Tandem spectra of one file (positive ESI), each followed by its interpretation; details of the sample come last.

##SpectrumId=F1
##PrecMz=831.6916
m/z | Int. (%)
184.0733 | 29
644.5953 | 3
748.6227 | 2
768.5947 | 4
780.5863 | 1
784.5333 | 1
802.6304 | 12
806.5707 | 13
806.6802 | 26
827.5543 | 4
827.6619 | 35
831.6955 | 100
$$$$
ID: Tentative composition C47H96N2O7P+. This scan alone may not settle the call. RT = 7.4 min

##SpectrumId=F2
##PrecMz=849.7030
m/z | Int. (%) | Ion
184.0727 | 14 | C5H15NO4P+
762.6024 | 100 | C42H85NO8P+
820.6420 | 23 | 
$$$$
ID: A weak lead: PC 39:0, C47H94NO8P, [M+NH4]+. (p = 0.63). RT = 7.1 min

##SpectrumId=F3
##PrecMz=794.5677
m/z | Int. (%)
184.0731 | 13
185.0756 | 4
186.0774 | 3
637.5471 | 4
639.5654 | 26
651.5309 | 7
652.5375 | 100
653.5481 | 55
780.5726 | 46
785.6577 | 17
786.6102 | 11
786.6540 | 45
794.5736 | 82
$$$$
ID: Tentative composition C45H81NO8P+. RT = 7.2 min

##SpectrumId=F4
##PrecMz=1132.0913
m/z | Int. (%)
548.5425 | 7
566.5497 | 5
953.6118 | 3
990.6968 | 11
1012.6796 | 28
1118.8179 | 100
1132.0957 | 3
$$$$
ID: Tentative composition C72H143N2O6+. This ion alone may not settle the call. Some main peaks are unassigned, so the spectrum may be mixed. RT = 7.4 min

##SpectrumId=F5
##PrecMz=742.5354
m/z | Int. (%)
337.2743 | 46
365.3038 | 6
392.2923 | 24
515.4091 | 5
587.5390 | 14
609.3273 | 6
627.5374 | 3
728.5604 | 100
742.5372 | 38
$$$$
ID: The ion is C39H78NNaO8P+. This scan alone may not settle the call. RT = 7.3 min

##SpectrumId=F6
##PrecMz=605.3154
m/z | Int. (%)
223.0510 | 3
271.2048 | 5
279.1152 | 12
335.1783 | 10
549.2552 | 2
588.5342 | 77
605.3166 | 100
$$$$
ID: The ion is C33H51O6P2+. RT = 7.4 min

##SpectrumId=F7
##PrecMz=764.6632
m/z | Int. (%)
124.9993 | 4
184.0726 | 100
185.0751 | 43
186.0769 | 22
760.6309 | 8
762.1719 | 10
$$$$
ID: A weak lead: SM 37:0;O2, C42H87N2O6P, [M+NH4]+. (p = 0.61). RT = 7.1 min

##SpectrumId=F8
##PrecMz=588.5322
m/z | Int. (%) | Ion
252.2682 | 1 | C17H34N+
264.2696 | 12 | C18H34N+
282.2800 | 2 | C18H36NO+
530.5291 | 1 | 
548.5422 | 13 | C36H70NO2+
586.6627 | 1 | 
588.5322 | 100 | C36H71NNaO3+ precursor
$$$$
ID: C36H71NNaO3+; most likely C36H71NO3 as [M+Na]+. No structure assigned. Class: Sphingolipids. (p = 0.86). RT = 7.4 min

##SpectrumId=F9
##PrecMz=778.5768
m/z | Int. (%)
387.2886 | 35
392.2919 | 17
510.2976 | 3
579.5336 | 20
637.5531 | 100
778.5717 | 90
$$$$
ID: The ion is C45H81NO7P+. RT = 7.2 min

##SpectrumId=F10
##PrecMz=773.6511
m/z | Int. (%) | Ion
184.0733 | 16 | C9H12O4+•
257.2476 | 3 | 
293.2277 | 6 | C22H29+
311.2372 | 6 | C22H31O+
313.2750 | 100 | C19H37O3+
385.2744 | 21 | C25H37O3+
623.5037 | 22 | 
631.5653 | 4 | 
632.5705 | 77 | 
641.5165 | 14 | 
658.5391 | 40 | 
$$$$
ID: Tentative composition C45H89O9+. (p = 0.57). RT = 7.4 min

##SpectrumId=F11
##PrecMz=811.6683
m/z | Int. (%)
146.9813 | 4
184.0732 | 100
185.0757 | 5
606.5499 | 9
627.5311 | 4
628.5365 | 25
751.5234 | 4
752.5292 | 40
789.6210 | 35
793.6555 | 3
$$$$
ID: C47H92N2O6P+; most likely C47H91N2O6P as [M+H]+. No structure assigned. RT = 7.3 min

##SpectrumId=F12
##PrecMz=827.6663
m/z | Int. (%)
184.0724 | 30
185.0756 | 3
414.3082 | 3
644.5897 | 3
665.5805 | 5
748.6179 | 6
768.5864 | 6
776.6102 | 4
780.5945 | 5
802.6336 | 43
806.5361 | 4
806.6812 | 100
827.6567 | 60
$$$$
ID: Tentative composition C45H93N2NaO7P+. This ion alone may not settle the call. Some main peaks are unassigned, so the spectrum may be mixed. RT = 7.4 min

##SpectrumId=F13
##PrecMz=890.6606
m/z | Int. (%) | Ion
184.0728 | 20 | C5H15NO4P+
746.6069 | 3 | 
800.6204 | 3 | 
834.6020 | 53 | C48H85NO8P+
848.6187 | 67 | C49H87NO8P+
890.6650 | 100 | C52H93NO8P+ precursor
$$$$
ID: Tentative composition C52H93NO8P+. This scan alone may not settle the call. (p = 0.60). RT = 7.0 min

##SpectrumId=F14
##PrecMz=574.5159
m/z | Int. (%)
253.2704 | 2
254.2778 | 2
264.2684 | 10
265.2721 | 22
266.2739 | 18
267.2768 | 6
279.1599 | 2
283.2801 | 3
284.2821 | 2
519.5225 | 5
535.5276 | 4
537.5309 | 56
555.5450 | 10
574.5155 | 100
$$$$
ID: The ion is C35H69NNaO3+. This scan alone may not settle the call. RT = 7.1 min

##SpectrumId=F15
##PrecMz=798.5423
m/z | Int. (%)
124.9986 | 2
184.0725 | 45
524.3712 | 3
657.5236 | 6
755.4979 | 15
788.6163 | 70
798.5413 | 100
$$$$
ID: The ion is C45H78NNaO7P+. This ion alone may not settle the call. RT = 7.1 min

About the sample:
Organism: Mus musculus
Time: 1 year old
Genotype: Abca1/Abcg1 double knockout, cone specific
Material: retinal tissue
Study: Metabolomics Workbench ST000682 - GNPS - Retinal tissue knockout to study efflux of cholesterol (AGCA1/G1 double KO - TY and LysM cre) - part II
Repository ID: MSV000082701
